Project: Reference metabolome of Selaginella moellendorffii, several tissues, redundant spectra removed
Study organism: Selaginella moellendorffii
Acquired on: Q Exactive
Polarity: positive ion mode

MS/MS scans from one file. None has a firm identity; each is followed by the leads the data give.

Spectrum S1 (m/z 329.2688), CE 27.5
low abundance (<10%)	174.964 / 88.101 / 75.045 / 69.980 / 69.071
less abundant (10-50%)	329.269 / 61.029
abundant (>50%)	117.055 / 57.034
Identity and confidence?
Ion C19H37O4+, likely [M+H]+ of C19H36O4; structure open. Estimated probability 0.85.
Fragment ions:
m/z 57.034 C3H5O+
m/z 61.029 C2H5O2+
m/z 117.055 C5H9O3+
m/z 329.269 C19H37O4+ precursor

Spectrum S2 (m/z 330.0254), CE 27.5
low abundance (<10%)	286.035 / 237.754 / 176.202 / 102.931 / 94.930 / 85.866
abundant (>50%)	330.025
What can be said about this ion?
Likely inorganic or metal-containing ion. Estimated probability 0.65.

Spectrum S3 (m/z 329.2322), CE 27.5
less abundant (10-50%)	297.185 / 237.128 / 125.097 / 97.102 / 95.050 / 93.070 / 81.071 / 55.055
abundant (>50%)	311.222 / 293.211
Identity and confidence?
Ion C18H33O5+, likely [M+H]+ of C18H32O5; structure open. Estimated probability 0.77.
Fragment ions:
m/z 55.055 C4H7+
m/z 81.071 C6H9+
m/z 93.070 C7H9+
m/z 95.050 C6H7O+
m/z 97.102 C7H13+
m/z 125.097 C8H13O+
m/z 293.211 C18H29O3+ (2 H2O lost)
m/z 311.222 C18H31O4+ (H2O lost)
